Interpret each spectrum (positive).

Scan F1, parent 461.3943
Top, > 50 %: 253.215 [C16H29O2+] 425.377 [C30H49O+ loss of 2 H2O]. High, 20–50 %: 426.379 443.389 [C30H51O2+ loss of H2O] 461.397 [C30H53O3+ (precursor)]. Mid, 5–20 %: 121.099 135.115 [C10H15+] 147.115 [C11H15+] 161.131 173.132 [C13H17+] 187.148 [C14H19+] 197.190 [C13H25O+] 201.164 [C15H21+] 203.178 [C15H23+] 227.179 [C17H23+] 254.220 407.367 [C30H47+ loss of 3 H2O] 444.383. Low, ≤ 5 %: 95.084 [C7H11+] 113.133 [C8H17+] 159.116 [C12H15+] 163.146 175.146 [C13H19+] 225.182 237.221 [C16H29O+] 281.239 427.354 [C29H47O2+ loss of CH6O] 445.362 [C29H49O3+ loss of CH4].
ID: C30H53O3+; most likely C30H52O3 as [M+H]+. No structure assigned. Estimated probability 0.85. Observed at 648 s.

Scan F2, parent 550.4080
Top, > 50 %: 189.161 [C14H21+] 215.184 455.358 473.358 [C30H49O4+ loss of C2H7NO2] 499.381 515.371 [C32H51O5+ loss of H2O + NH3]. High, 20–50 %: 95.087 [C7H11+] 97.063 [C6H9O+] 107.086 [C8H11+] 109.102 [C8H13+] 133.100 145.102 [C11H13+] 149.132 161.131 173.133 [C13H17+] 187.143 191.176 201.163 [C15H21+] 203.176 233.179 261.220 [C18H29O+] 267.194 [C16H27O3+] 421.338 439.359 [C30H47O2+ loss of C2H9NO4] 481.368 533.365 550.401. Mid, 5–20 %: 427.358 [C29H47O2+ loss of C3H9NO4].
ID: Ion formula probably C32H56NO6+. A better scan would help confirm this. Estimated probability 0.86. Observed at 663 s.

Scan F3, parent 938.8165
Top, > 50 %: 461.399 [C30H53O3+]. High, 20–50 %: 425.377 [C30H49O+] 443.387 [C30H51O2+]. Mid, 5–20 %: 253.215 [C16H29O2+] 462.402. Low, ≤ 5 %: 197.188 201.163 203.179 237.221 407.366 426.382 444.390 477.321 478.424.
ID: Ion formula probably C60H108NO6+. Estimated probability 0.58. Observed at 650 s.

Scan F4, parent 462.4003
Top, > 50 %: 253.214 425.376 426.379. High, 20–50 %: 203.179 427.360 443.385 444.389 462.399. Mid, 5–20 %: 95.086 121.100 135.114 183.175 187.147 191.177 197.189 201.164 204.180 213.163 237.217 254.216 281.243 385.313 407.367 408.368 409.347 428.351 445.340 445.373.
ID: Losses from the precursor: H2O to 444.389, H2O + NH3 to 427.360, 2 H2O to 426.379. Fragments with one fitting formula: 95.086 C7H11+. Ranked ion formulas (unconfirmed): C28H52N3O2+ 0.42. Observed at 660 s.

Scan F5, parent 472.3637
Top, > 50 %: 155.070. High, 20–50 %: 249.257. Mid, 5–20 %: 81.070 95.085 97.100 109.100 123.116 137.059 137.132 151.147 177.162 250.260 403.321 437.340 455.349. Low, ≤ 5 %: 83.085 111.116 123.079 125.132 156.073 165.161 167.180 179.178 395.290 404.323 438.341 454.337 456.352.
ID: Fragments with one fitting formula: 97.100 C7H13+. Ranked ion formulas (unconfirmed): C26H50NO6+ 0.47. Observed at 646 s.

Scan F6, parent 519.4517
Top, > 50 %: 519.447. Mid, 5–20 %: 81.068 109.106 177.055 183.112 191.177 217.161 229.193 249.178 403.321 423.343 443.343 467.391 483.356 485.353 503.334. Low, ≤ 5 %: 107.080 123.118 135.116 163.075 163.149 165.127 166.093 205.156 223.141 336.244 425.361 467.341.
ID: Ion formula probably C32H59N2O3+. This ion alone may not settle the call. Observed at 651 s.

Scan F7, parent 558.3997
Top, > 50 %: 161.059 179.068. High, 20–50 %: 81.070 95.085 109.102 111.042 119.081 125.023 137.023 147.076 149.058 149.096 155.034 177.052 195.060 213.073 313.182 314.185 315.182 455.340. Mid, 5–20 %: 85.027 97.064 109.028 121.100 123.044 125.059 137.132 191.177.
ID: Fragments with one fitting formula: 109.102 C8H13+, 81.070 C6H9+. Observed at 644 s.

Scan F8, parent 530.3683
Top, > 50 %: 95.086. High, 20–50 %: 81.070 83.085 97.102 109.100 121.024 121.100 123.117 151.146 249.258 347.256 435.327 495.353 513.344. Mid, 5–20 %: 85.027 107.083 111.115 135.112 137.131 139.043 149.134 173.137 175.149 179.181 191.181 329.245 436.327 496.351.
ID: Losses from the precursor: NH3 to 513.344. Fragments with one fitting formula: 111.115 C8H15+, 97.102 C7H13+, 83.085 C6H11+. Observed at 666 s.

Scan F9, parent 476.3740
Top, > 50 %: 441.335 [C29H45O3+ loss of H2O + NH3] 459.347 [C29H47O4+ loss of NH3]. High, 20–50 %: 279.231 [C18H31O2+ loss of C11H19NO2]. Mid, 5–20 %: 119.085 [C9H11+] 179.106 [C11H15O2+] 261.219 [C18H29O+] 307.225 [C19H31O3+ loss of C10H19NO] 423.325 [C29H43O2+ loss of 2 H2O + NH3] 423.354 442.338 460.350. Low, ≤ 5 %: 95.084 109.100 133.100 135.115 159.115 161.096 193.194 207.209 233.226 251.199 280.234 308.229 317.247 [C21H33O2+ loss of C8H17NO2] 405.348 413.338 424.336 458.359.
ID: C29H50NO4+; most likely C29H46O4 as [M+NH4]+. No structure assigned. Estimated probability 0.87. Observed at 659 s.

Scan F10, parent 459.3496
Top, > 50 %: 423.360 441.335 [C29H45O3+ loss of H2O] 459.350 [C29H47O4+ (precursor)]. High, 20–50 %: 251.199 [C16H27O2+] 279.231 [C18H31O2+ loss of C11H16O2] 398.312 424.363 442.339. Mid, 5–20 %: 95.086 [C7H11+] 109.101 [C8H13+] 119.085 [C9H11+] 121.101 135.116 [C10H15+] 149.132 161.094 [C11H13O+] 177.164 [C13H21+] 179.106 [C11H15O2+] 195.173 [C13H23O+] 201.163 [C15H21+] 203.179 [C15H23+] 205.193 [C15H25+] 233.223 [C17H29+] 261.220 [C18H29O+ loss of C11H18O3] 307.224 [C19H31O3+ loss of C10H16O] 317.246 [C21H33O2+ loss of C8H14O2] 399.315 405.350 406.354.
ID: Ion formula probably C29H47O4+. Estimated probability 0.51. Observed at 660 s.

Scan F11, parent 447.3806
Top, > 50 %: 411.361 [C29H47O+ loss of 2 H2O] 429.371 [C29H49O2+ loss of H2O] 447.382 [C29H51O3+ (precursor)]. High, 20–50 %: 393.348 [C29H45+ loss of 3 H2O] 413.338 [C28H45O2+ loss of CH6O]. Mid, 5–20 %: 81.069 [C6H9+] 97.100 [C7H13+] 107.085 [C8H11+] 111.116 [C8H15+] 121.101 123.116 [C9H15+] 133.100 135.117 [C10H15+] 147.116 [C11H15+] 151.111 [C10H15O+] 151.149 [C11H19+] 159.114 161.129 173.132 [C13H17+] 177.127 [C12H17O+] 195.136 [C12H19O2+] 221.225 [C16H29+] 395.328 [C28H43O+ loss of CH8O2] 412.365 430.368 431.354 [C28H47O3+ loss of CH4]. Low, ≤ 5 %: 175.108 383.373.
ID: C29H51O3+; most likely C29H50O3 as [M+H]+. No structure assigned. Estimated probability 0.84. Observed at 659 s.

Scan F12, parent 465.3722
Top, > 50 %: 465.371 [C32H49O2+ (precursor)]. Mid, 5–20 %: 109.102 [C8H13+] 147.043 [C9H7O2+] 165.055 405.351 [C30H45+ loss of C2H4O2]. Low, ≤ 5 %: 95.083 123.115 [C9H15+] 137.129 148.045 149.132 151.111 [C10H15O+] 177.163 [C13H21+] 187.148 [C14H19+] 193.125 207.213 [C15H27+] 215.184 239.173 241.142 241.194 [C18H25+] 299.200 [C20H27O2+ loss of C12H22] 313.217 [C21H29O2+ loss of C11H20] 406.353 420.352 429.339 430.340 431.343 447.346 448.362.
ID: Ion formula probably C32H49O2+. A better scan would help confirm this. Estimated probability 0.87. Observed at 662 s.

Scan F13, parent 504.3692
Top, > 50 %: 179.107 [C11H15O2+] 291.233 [C19H31O2+] 469.352 487.376 504.370 [C30H50NO5+ (precursor)]. High, 20–50 %: 95.083 109.101 [C8H13+] 177.052 207.137 [C13H19O2+] 221.149 453.328 468.365 486.357 [C30H48NO4+ loss of H2O]. Mid, 5–20 %: 147.116 [C11H15+] 161.093 167.108 [C10H15O2+] 177.163 [C13H21+] 197.113 201.165 [C15H21+] 222.108 245.225 [C18H29+] 345.243 [C22H33O3+ loss of C8H17NO2] 409.342 [C29H45O+ loss of CH5NO4] 427.352 [C29H47O2+ loss of CH3NO3] 435.342 [C27H47O4+ loss of C3H3NO] 451.331 451.357 470.325 [C29H44NO4+ loss of CH6O].
ID: Ion formula probably C30H50NO5+. Estimated probability 0.63. Observed at 664 s.

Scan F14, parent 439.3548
Top, > 50 %: 439.353 [C30H47O2+ (precursor)]. High, 20–50 %: 421.347 [C30H45O+ loss of H2O]. Mid, 5–20 %: 95.085 [C7H11+] 109.100 [C8H13+] 121.099 123.117 [C9H15+] 149.022 149.134 159.114 161.132 163.148 [C12H19+] 165.130 175.145 187.149 [C14H19+] 189.164 [C14H21+] 203.178 [C15H23+] 265.191 271.205 [C19H27O+ loss of C11H20O] 355.261 [C24H35O2+ loss of C6H12] 379.307 422.357. Low, ≤ 5 %: 137.129 145.099 [C11H13+] 147.117 [C11H15+] 171.114 [C13H15+] 177.124 205.155 403.328.
ID: Ion formula probably C30H47O2+. Estimated probability 0.87. Observed at 645 s.

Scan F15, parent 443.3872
Top, > 50 %: 425.377 [C30H49O+ loss of H2O]. High, 20–50 %: 203.179 [C15H23+] 253.215 [C16H29O2+ loss of C14H22] 426.381 443.384 [C30H51O2+ (precursor)]. Mid, 5–20 %: 95.085 [C7H11+] 109.101 [C8H13+] 121.101 127.110 [C8H15O+] 159.116 [C12H15+] 191.178 [C14H23+] 197.188 [C13H25O+] 201.162 [C15H21+] 209.189 [C14H25O+] 254.218 365.285 383.293 383.322 407.363 [C30H47+ loss of 2 H2O] 424.332. Low, ≤ 5 %: 135.115 [C10H15+] 141.126 [C9H17O+] 147.117 [C11H15+] 161.132 169.155 187.148 [C14H19+] 237.221 [C16H29O+] 269.223 [C20H29+ loss of C10H22O2].
ID: C30H51O2+; most likely C30H50O2 as [M+H]+. No structure assigned. Estimated probability 0.71. Observed at 653 s.

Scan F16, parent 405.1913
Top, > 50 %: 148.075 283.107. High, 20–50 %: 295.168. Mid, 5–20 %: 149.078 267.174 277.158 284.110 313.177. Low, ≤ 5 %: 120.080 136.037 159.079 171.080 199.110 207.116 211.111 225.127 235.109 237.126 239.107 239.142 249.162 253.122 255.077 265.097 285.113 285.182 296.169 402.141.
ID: Likely metal adduct ion. Estimated probability 0.57. Observed at 642 s.

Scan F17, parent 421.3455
Top, > 50 %: 421.346 [C30H45O+ (precursor)]. Mid, 5–20 %: 109.099 [C8H13+] 121.101 123.078 [C8H11O+] 171.137 175.149 [C13H19+] 403.335 [C30H43+ loss of H2O]. Low, ≤ 5 %: 95.084 [C7H11+] 107.084 [C8H11+] 123.116 [C9H15+] 133.098 137.134 172.139 173.128 187.146 [C14H19+] 201.166 203.140 203.176 205.164 215.175 217.154 217.198 229.194 [C17H25+ loss of C13H20O] 255.213 [C19H27+ loss of C11H18O] 283.204 [C20H27O+ loss of C10H18] 285.217 [C20H29O+ loss of C10H16] 339.269 [C24H35O+ loss of C6H10] 404.341.
ID: Ion formula probably C30H45O+. This ion alone may not settle the call. Estimated probability 0.86. Observed at 655 s.

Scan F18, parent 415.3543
Top, > 50 %: 397.346 [C28H45O+ loss of H2O] 415.356 [C28H47O2+ (precursor)]. High, 20–50 %: 195.137 [C12H19O2+] 379.336 [C28H43+ loss of 2 H2O]. Mid, 5–20 %: 95.086 [C7H11+] 107.084 [C8H11+] 123.116 [C9H15+] 147.115 [C11H15+] 149.133 159.116 [C12H15+] 161.130 165.128 [C11H17O+] 173.131 [C13H17+] 177.128 [C12H17O+] 219.213 [C16H27+ loss of C12H20O2] 233.224 [C17H29+ loss of C11H18O2] 380.344 398.348. Low, ≤ 5 %: 109.101 [C8H13+] 121.100 135.114 163.110 [C11H15O+] 171.116 [C13H15+] 175.149 [C13H19+] 189.127 [C13H17O+] 193.195 [C14H25+] 253.196 285.219 [C20H29O+ loss of C8H18O].
ID: C28H47O2+; most likely C28H46O2 as [M+H]+. No structure assigned. Estimated probability 0.83. Observed at 642 s.

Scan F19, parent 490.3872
Top, > 50 %: 455.350 [C30H47O3+ loss of H2O + NH3] 473.361 [C30H49O4+ loss of NH3]. High, 20–50 %: 279.231 [C18H31O2+] 456.353. Mid, 5–20 %: 95.086 [C7H11+] 109.099 [C8H13+] 121.100 123.116 [C9H15+] 135.119 147.116 [C11H15+] 149.130 161.130 175.146 [C13H19+] 191.180 [C14H23+] 209.118 [C12H17O3+] 217.195 [C16H25+] 255.208 [C19H27+] 261.223 [C18H29O+] 273.218 [C19H29O+] 329.168 427.351 [C29H47O2+ loss of CH5NO2] 429.335 [C28H45O3+ loss of C2H7NO] 437.338 [C30H45O2+ loss of 2 H2O + NH3] 439.354 454.344 472.353 474.364 490.388 [C30H52NO4+ (precursor)].
ID: Ion formula probably C30H52NO4+. Estimated probability 0.78. Observed at 667 s.

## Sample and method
Species: Euphorbia milii
Mass spectrometer: Maxis II q-TOF
Preparation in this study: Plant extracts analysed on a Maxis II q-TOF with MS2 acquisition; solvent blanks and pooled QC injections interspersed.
Project: Various plant parts
Keywords: Euphorbia, LC-MS
Repository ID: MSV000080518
